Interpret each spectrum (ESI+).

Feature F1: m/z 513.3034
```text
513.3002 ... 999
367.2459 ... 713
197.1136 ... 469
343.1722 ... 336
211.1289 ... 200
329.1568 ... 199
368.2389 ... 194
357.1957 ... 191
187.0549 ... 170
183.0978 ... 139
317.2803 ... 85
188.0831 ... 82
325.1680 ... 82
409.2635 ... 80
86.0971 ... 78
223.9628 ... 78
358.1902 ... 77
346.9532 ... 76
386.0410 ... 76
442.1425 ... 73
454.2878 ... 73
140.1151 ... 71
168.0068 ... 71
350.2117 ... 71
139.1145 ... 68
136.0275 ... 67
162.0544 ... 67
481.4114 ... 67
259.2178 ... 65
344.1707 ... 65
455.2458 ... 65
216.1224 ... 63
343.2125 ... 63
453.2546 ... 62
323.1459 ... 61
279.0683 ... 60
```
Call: Precursor loses C6H10O4 to 367.2459. Small ions: 86.0971 C5H12N+. Retention time: 423 s.

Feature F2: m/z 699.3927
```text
699.3914 ... 999 C34H60NaO13+ (precursor)
315.1055 ... 403
407.2753 ... 329 C22H40NaO5+
553.3302 ... 173 C28H50NaO9+
503.2424 ... 171 C22H40NaO11+
211.1325 ... 135 C12H19O3+
504.2488 ... 113
554.3370 ... 102
408.2821 ... 87
135.1133 ... 74
344.2136 ... 74
242.2821 ... 63
287.1220 ... 62
150.0819 ... 61
424.2658 ... 56
593.0697 ... 56
204.0882 ... 54
211.0819 ... 54 C7H15O7+
355.9752 ... 54
117.0711 ... 54 C9H9+
134.1100 ... 53
357.2177 ... 53
130.0596 ... 52
409.2836 ... 51
501.9105 ... 51
355.0794 ... 50
355.1581 ... 50 C14H27O10+
109.0260 ... 49 C4H6NaO2+
313.3058 ... 49
333.0976 ... 48 C17H17O7+
370.3009 ... 48
499.2686 ... 48
513.0067 ... 48
358.1839 ... 47
133.0647 ... 46 C9H9O+
133.0899 ... 45
```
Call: Ion C34H60NaO13+, likely [M+Na]+ of C34H60O13; structure open. Class: Fatty Acyls. A better scan would help confirm this. (p = 0.92). Retention time: 435 s.
Candidates for C34H60O13 [M+Na]+, with the chance of each: 11% CCCCCCCC=CC(CC(=O)O)OC(=O)CC(CCCCCCC)OC1OC(C)C(O)C(O)C1OC1OC(C)C(O)C(O)C1O (in silico); 89% something else

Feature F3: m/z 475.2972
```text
307.1086 ... 999 C16H20O4P+
251.0469 ... 877 C12H12O4P+
363.1710 ... 439 C20H28O4P+
308.1123 ... 160
364.1760 ... 141
252.0501 ... 86
363.2483 ... 77
184.1267 ... 60
52.9454 ... 53
216.0903 ... 53
251.1178 ... 53
472.3100 ... 50
121.0665 ... 47
245.8161 ... 46
363.1180 ... 46
251.9343 ... 46
252.0970 ... 46
365.1868 ... 45 C20H30O4P+
175.0094 ... 43
253.1062 ... 42
233.0401 ... 41
147.1184 ... 39
311.1843 ... 39
385.2448 ... 39
139.1098 ... 39
176.0734 ... 39
310.2242 ... 39
268.3022 ... 38
419.2609 ... 37
163.1483 ... 36
315.2124 ... 36
369.2155 ... 36
473.3289 ... 36
118.0539 ... 36
191.0884 ... 36
231.0779 ... 36
```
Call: Ion formula probably C28H44O4P+. A better scan would help confirm this. (p = 0.77). Retention time: 490 s.
Candidates for C28H43O4P [M+H]+, with the chance of each: 15% CC(C)(C)CC(C)(C)c1ccc(OP(=O)(O)Oc2ccc(C(C)(C)CC(C)(C)C)cc2)cc1; 6% bis(4-tert-butylphenyl) 2-ethylhexyl phosphate, CCCCC(CC)COP(=O)(Oc1ccc(C(C)(C)C)cc1)Oc1ccc(C(C)(C)C)cc1; 4% bis(4-octylphenyl) hydrogen phosphate, CCCCCCCCc1ccc(OP(=O)(O)Oc2ccc(CCCCCCCC)cc2)cc1; 3% 2-hexyldecyl diphenyl phosphate, CCCCCCCCC(CCCCCC)COP(=O)(Oc1ccccc1)Oc1ccccc1; 72% something else

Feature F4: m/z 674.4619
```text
323.1845 ... 999 C18H27O5+
267.1223 ... 746 C14H19O5+
433.1852 ... 368 C23H29O8+
471.2345 ... 267
324.1882 ... 265
489.2502 ... 250 C27H37O8+
268.1246 ... 244
527.3043 ... 240
472.2368 ... 206
259.1671 ... 197 C17H23O2+
415.1758 ... 182
219.1738 ... 163 C15H23O+
545.3118 ... 139 C31H45O8+
321.2380 ... 130
434.1906 ... 130
149.0574 ... 122
379.2463 ... 99 C22H35O5+
238.1200 ... 87
345.0970 ... 85 C18H17O7+
528.3033 ... 83
296.0901 ... 82 C17H14NO4+
260.1704 ... 81
320.2474 ... 79
219.2136 ... 74
340.2581 ... 72
184.0674 ... 71
185.1125 ... 71
316.1589 ... 71
380.2564 ... 67 C25H34NO2+
539.0836 ... 67
208.1350 ... 65 C12H18NO2+
583.3786 ... 65
115.0794 ... 64
326.3234 ... 64
349.9812 ... 64
163.1109 ... 63 C11H15O+
```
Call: [M+NH4]+ of C39H60O8, probably CC(C)(C)c1cc(CCC(=O)OCC(CO)(CO)COC(=O)CCc2cc(C(C)(C)C)c(O)c(C(C)(C)C)c2)cc(C(C)(C)C)c1O. (p = 0.75). Retention time: 511 s.
Candidates for C39H60O8 [M+NH4]+, with the chance of each: 75% CC(C)(C)c1cc(CCC(=O)OCC(CO)(CO)COC(=O)CCc2cc(C(C)(C)C)c(O)c(C(C)(C)C)c2)cc(C(C)(C)C)c1O; 25% something else

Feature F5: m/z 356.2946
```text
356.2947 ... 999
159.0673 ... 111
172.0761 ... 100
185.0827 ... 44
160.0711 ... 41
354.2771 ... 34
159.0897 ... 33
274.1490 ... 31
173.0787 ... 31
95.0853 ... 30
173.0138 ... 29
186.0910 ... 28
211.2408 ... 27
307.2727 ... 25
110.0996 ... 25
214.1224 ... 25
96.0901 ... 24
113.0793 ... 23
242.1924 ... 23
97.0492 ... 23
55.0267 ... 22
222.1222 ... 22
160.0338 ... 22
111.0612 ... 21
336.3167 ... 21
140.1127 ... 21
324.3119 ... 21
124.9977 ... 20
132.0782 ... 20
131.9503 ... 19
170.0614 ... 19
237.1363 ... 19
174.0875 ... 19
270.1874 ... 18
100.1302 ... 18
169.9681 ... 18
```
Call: Ion formula probably C24H38NO+. Retention time: 528 s.

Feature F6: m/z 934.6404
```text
527.2971 ... 999 C31H43O7+
693.3624 ... 976 C40H53O10+
637.3000 ... 853 C36H45O10+
415.1805 ... 807
471.2372 ... 669 C27H35O7+
750.4329 ... 615
259.1697 ... 599 C17H23O2+
731.4152 ... 597
581.2377 ... 565 C32H37O10+
638.3026 ... 528
749.4208 ... 525 C44H61O10+
675.3541 ... 519
619.2846 ... 444
694.3605 ... 415 C39H52NO10+
732.4257 ... 394
528.3007 ... 365
472.2426 ... 363
583.3547 ... 323
620.2921 ... 263
219.1743 ... 236 C15H23O+
584.3696 ... 227
563.2269 ... 223
323.1924 ... 215
582.2440 ... 198
639.4280 ... 196 C39H59O7+
678.3609 ... 167 C39H52NO9+
733.4072 ... 167
788.4776 ... 167
805.4858 ... 167 C48H69O10+
416.1824 ... 161
527.3842 ... 148 C37H51O2+
421.9025 ... 144
545.3600 ... 142 C36H49O4+
564.2280 ... 142
471.3481 ... 138 C30H47O4+
359.9807 ... 136
```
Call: Ion formula probably C56H88NO10+. This ion alone may not settle the call. (p = 0.73). Retention time: 605 s.

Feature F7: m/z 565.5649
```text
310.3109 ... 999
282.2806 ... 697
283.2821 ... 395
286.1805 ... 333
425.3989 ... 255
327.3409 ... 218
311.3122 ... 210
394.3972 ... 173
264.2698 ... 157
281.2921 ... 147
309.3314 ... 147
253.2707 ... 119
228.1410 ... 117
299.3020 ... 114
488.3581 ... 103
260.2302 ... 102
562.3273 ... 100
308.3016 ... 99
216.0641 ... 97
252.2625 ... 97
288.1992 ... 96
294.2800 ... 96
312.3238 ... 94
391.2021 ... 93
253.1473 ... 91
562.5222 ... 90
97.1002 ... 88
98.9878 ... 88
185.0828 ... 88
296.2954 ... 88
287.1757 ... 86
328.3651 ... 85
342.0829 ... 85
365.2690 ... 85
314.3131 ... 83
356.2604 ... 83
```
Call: Composition C36H73N2O2+; not identified further. A better scan would help confirm this. Retention time: 607 s.

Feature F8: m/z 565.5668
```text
310.3100 ... 999 C20H40NO+
282.2803 ... 901 C18H36NO+
327.3367 ... 232 C20H43N2O+
299.3045 ... 218 C18H39N2O+
309.3261 ... 200 C20H41N2+
281.2951 ... 194 C18H37N2+
283.2819 ... 188
311.3134 ... 182
300.3052 ... 135
288.2013 ... 102
286.1785 ... 72
174.9279 ... 56
221.2699 ... 56
197.1956 ... 55
174.0535 ... 53
309.0701 ... 53
184.8828 ... 51
310.3556 ... 51
287.1819 ... 50
113.1090 ... 49
319.2593 ... 49
111.1157 ... 47 C8H15+
202.0855 ... 46
198.0983 ... 45
258.1022 ... 45
284.3400 ... 45
312.3462 ... 45
245.1653 ... 45
216.1343 ... 44
273.9286 ... 44
293.2444 ... 44
436.3684 ... 43
174.0797 ... 42
548.3877 ... 42
159.1124 ... 41 C7H15N2O2+
425.4052 ... 41
```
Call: [M+H]+ of C36H72N2O2; probably N-[2-(hexadecanoylamino)ethyl]octadecanamide, CCCCCCCCCCCCCCCCCC(=O)NCCNC(=O)CCCCCCCCCCCCCCC or a near isomer. (p = 0.70). Retention time: 614 s.
Candidates for C36H72N2O2 [M+H]+, with the chance of each: 70% N-[2-(hexadecanoylamino)ethyl]octadecanamide, CCCCCCCCCCCCCCCCCC(=O)NCCNC(=O)CCCCCCCCCCCCCCC; 30% something else

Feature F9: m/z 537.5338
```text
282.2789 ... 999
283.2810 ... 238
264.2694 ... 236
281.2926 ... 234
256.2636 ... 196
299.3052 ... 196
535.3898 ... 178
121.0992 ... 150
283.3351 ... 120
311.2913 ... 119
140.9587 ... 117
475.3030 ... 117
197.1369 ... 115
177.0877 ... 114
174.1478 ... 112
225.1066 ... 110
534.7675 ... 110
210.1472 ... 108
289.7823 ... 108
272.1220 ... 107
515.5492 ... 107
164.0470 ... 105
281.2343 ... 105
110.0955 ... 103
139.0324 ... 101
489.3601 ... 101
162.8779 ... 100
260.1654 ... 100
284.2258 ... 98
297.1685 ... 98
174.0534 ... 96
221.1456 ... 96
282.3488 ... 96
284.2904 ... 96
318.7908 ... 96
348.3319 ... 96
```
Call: Ion formula probably C34H69N2O2+. A better scan would help confirm this. Retention time: 618 s.

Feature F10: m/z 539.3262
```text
497.2780 ... 999 C28H43NaO4P+ loss of C3H6
282.2789 ... 373
498.2829 ... 302
299.3028 ... 164
441.2174 ... 153 C24H35NaO4P+ loss of C7H14
499.2833 ... 140
256.2659 ... 111
539.3263 ... 104 C31H49NaO4P+ (precursor)
283.2792 ... 90
309.1089 ... 77
442.2205 ... 75
500.2767 ... 70
284.2849 ... 51
497.3455 ... 50
367.1824 ... 47
253.0389 ... 46
264.2599 ... 46
496.2397 ... 44
497.3540 ... 44
281.2928 ... 43
93.0704 ... 42 C7H9+
188.0668 ... 41
170.0770 ... 40
365.1644 ... 40
147.1129 ... 38
109.0634 ... 37
460.7806 ... 37
156.1673 ... 36
145.8169 ... 36
252.0447 ... 35
311.1149 ... 35
274.2708 ... 34
273.1691 ... 34
365.1942 ... 34
537.4152 ... 34
300.3045 ... 33
```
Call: Ion C31H49NaO4P+, likely [M+Na]+ of C31H49O4P; structure open. This ion alone may not settle the call. (p = 0.88). Retention time: 621 s.

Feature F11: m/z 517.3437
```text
363.1707 ... 999 C20H28O4P+
307.1083 ... 762 C16H20O4P+
251.0440 ... 594
364.1775 ... 224
515.3533 ... 224
308.1137 ... 168
252.0515 ... 164
419.2354 ... 157 C24H36O4P+ loss of C7H14
309.1157 ... 68
515.5449 ... 67
141.0886 ... 57
307.1718 ... 55
99.0273 ... 53
262.1707 ... 49
191.1737 ... 47
307.0290 ... 47
315.1068 ... 46
91.0582 ... 45
258.1436 ... 45
340.2215 ... 45
109.1028 ... 44
409.1631 ... 44
514.4396 ... 43
352.7684 ... 42
474.1813 ... 42
341.3187 ... 42 C25H41+
421.2373 ... 42
469.3198 ... 42
114.0878 ... 41
220.1771 ... 41
253.0497 ... 41
326.1187 ... 41
283.1478 ... 40
306.2144 ... 40
348.1280 ... 40
365.1436 ... 40
```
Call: Ion formula probably C31H50O4P+. This ion alone may not settle the call. (p = 0.61). Retention time: 622 s.

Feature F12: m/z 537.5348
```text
282.2796 ... 999 C18H36NO+
299.3065 ... 258 C18H39N2O+
283.2824 ... 239
281.2944 ... 202 C18H37N2+
497.2784 ... 115
441.2191 ... 110
254.2474 ... 75 C16H32NO+
300.3113 ... 57
498.2738 ... 51
310.3095 ... 49 C20H40NO+
307.1075 ... 46
363.1763 ... 45
284.2906 ... 41
251.0454 ... 38
282.2389 ... 37
225.1008 ... 36
253.0450 ... 36
499.2686 ... 36
256.1674 ... 34
247.2020 ... 33
195.0410 ... 32
366.1721 ... 30
265.3281 ... 29
441.9547 ... 29
241.1481 ... 28
228.9977 ... 28
151.0870 ... 27
182.9284 ... 27
284.3333 ... 27
309.1042 ... 27
120.0777 ... 27
180.0363 ... 27
302.1755 ... 27
310.0984 ... 27
311.3022 ... 27
211.0792 ... 26
```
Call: Ion C34H69N2O2+, likely [M+H]+ of C34H68N2O2; structure open. A better scan would help confirm this. (p = 0.70). Retention time: 625 s.
Candidates for C34H68N2O2 [M+H]+, with the chance of each: 24% N-[2-(hexadecanoylamino)ethyl]hexadecanamide, CCCCCCCCCCCCCCCC(=O)NCCNC(=O)CCCCCCCCCCCCCCC; 76% something else

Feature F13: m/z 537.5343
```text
282.2795 ... 999 C18H36NO+
281.2945 ... 191 C18H37N2+
283.2820 ... 182
299.3069 ... 152 C18H39N2O+
284.2834 ... 42
497.2790 ... 38
363.1745 ... 37
254.2472 ... 32
300.3067 ... 32
185.1503 ... 26
310.3119 ... 25
256.1720 ... 24
498.2869 ... 21
537.5319 ... 17 C34H69N2O2+ (precursor)
166.9700 ... 17
311.2921 ... 16
499.2689 ... 16
94.9244 ... 15
256.2667 ... 15
164.0164 ... 15
535.4066 ... 15
253.2674 ... 14
389.9369 ... 14
422.3027 ... 14
49.0619 ... 14
109.1007 ... 14
172.8622 ... 14
264.2741 ... 13
229.9249 ... 13
312.3530 ... 13
386.9594 ... 13
498.3452 ... 13
95.0349 ... 13
192.1781 ... 13
284.3330 ... 13
95.0853 ... 13
```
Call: [M+H]+ of C34H68N2O2; a weak lead is N-[2-(hexadecanoylamino)ethyl]hexadecanamide, CCCCCCCCCCCCCCCC(=O)NCCNC(=O)CCCCCCCCCCCCCCC or something close to it. Class: Fatty Acyls. (p = 0.65). Retention time: 626 s.
Candidates for C34H68N2O2 [M+H]+, with the chance of each: 65% N-[2-(hexadecanoylamino)ethyl]hexadecanamide, CCCCCCCCCCCCCCCC(=O)NCCNC(=O)CCCCCCCCCCCCCCC; 35% something else

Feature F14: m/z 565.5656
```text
282.2785 ... 999 C18H36NO+
310.3101 ... 991 C20H40NO+
327.3344 ... 342 C20H43N2O+
299.3052 ... 308 C18H39N2O+
309.3280 ... 284 C20H41N2+
283.2793 ... 280
281.2949 ... 256 C18H37N2+
311.3134 ... 181
300.3065 ... 126
565.5574 ... 105
265.2662 ... 92
328.3419 ... 87
563.5202 ... 80
282.3194 ... 68
282.3493 ... 59
282.7330 ... 59
127.0529 ... 58
355.3340 ... 56 C21H43N2O2+
277.1852 ... 55
138.0520 ... 54
150.9914 ... 54
303.1677 ... 54
193.1880 ... 52
285.2991 ... 52
260.1691 ... 51
513.3893 ... 51
284.1636 ... 50
333.2686 ... 50
105.0710 ... 49 C8H9+
305.1091 ... 49
512.3314 ... 48
309.0907 ... 48
286.1748 ... 47
485.1957 ... 47
301.2084 ... 46
212.0562 ... 45
```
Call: [M+H]+ of C36H72N2O2; probably N-[2-(hexadecanoylamino)ethyl]octadecanamide, CCCCCCCCCCCCCCCCCC(=O)NCCNC(=O)CCCCCCCCCCCCCCC or a near isomer. (p = 0.71). Retention time: 646 s.
Candidates for C36H72N2O2 [M+H]+, with the chance of each: 71% N-[2-(hexadecanoylamino)ethyl]octadecanamide, CCCCCCCCCCCCCCCCCC(=O)NCCNC(=O)CCCCCCCCCCCCCCC; 29% something else

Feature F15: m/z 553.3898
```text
313.1806 ... 999
270.1834 ... 701
553.3905 ... 384 C30H58NaO5S+ (precursor)
271.1876 ... 239
550.6279 ... 217
314.1848 ... 172
272.2041 ... 117
263.1953 ... 96
268.1697 ... 94
551.6331 ... 91
287.1188 ... 80
276.1539 ... 70
118.0907 ... 69
243.2052 ... 69
89.0586 ... 67
207.0324 ... 67 C7H11O5S+
95.0814 ... 66
151.1114 ... 65 C10H15O+
502.5255 ... 63
245.2244 ... 62
265.2471 ... 62
159.0672 ... 61
296.2613 ... 61
325.1288 ... 60
315.1825 ... 58
327.2004 ... 58 C18H31O3S+
175.1830 ... 55
244.0119 ... 55
211.0907 ... 54
260.3040 ... 54
298.3417 ... 54
219.1372 ... 53
264.2638 ... 53
288.1875 ... 53
297.2543 ... 53
385.2020 ... 52 C18H34NaO5S+
```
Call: Ion formula probably C30H58NaO5S+. A better scan would help confirm this. (p = 0.69). Retention time: 652 s.
Candidates for C30H58O5S [M+Na]+, with the chance of each: 24% Didodecyl 3,3'-sulphinylbispropionate, CCCCCCCCCCCCOC(=O)CC[S+]([O-])CCC(=O)OCCCCCCCCCCCC; 76% something else

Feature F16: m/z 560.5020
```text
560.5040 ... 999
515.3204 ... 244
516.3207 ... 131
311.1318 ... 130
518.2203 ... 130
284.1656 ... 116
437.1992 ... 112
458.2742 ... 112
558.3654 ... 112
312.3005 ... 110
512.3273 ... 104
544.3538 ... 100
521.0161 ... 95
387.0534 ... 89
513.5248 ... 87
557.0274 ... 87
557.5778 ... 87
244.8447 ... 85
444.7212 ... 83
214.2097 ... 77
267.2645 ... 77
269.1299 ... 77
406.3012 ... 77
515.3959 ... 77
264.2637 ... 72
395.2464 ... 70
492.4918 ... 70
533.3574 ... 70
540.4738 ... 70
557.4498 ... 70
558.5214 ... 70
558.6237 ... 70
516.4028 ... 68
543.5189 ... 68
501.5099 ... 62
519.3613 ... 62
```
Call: Composition C34H67NNaO3+; not identified further. This ion alone may not settle the call. Retention time: 751 s.

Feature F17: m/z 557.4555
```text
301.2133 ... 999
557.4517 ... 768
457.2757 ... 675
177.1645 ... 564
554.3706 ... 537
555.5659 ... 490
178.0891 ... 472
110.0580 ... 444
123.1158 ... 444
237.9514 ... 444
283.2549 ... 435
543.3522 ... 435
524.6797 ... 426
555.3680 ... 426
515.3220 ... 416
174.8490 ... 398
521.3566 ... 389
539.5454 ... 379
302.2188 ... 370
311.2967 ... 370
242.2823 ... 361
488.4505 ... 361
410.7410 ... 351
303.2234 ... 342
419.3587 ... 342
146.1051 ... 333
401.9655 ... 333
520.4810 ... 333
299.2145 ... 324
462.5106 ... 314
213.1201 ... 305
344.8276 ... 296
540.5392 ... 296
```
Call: Ion formula probably C36H61O4+. Much of the strong signal is not assigned to this ion. Retention time: 757 s.

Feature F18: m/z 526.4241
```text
288.1949 ... 999 C18H26NO2+
289.1990 ... 241
260.1645 ... 200 C16H22NO2+
261.1672 ... 129
88.0728 ... 91
290.2077 ... 89
523.6124 ... 87
270.1486 ... 82 C17H20NO2+
523.2924 ... 80
286.1834 ... 79
288.2309 ... 72 C19H30NO+
162.2116 ... 71
283.1749 ... 71
383.3281 ... 70 C27H43O+
240.2385 ... 67
185.0885 ... 66
523.3888 ... 64
270.2075 ... 62 C15H28NO3+
524.4800 ... 62
506.5312 ... 59
288.2823 ... 58
509.3043 ... 58
258.1440 ... 57
287.1898 ... 54
283.2619 ... 53 C18H35O2+
379.4228 ... 53
88.9199 ... 51
271.6963 ... 51
292.1020 ... 50
242.0072 ... 49
458.3352 ... 47
523.5107 ... 45
524.6165 ... 45
300.1887 ... 43
267.1316 ... 42
311.2935 ... 39
```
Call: Ion formula probably C34H56NO3+. (p = 0.57). Retention time: 765 s.

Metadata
Species named by the depositors: Homo sapiens
Instrument: maXis
Preparation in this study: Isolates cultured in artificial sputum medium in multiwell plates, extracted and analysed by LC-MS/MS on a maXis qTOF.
Material: culture
Medium: artificial sputum medium
Data set: CF Strains ASM Media
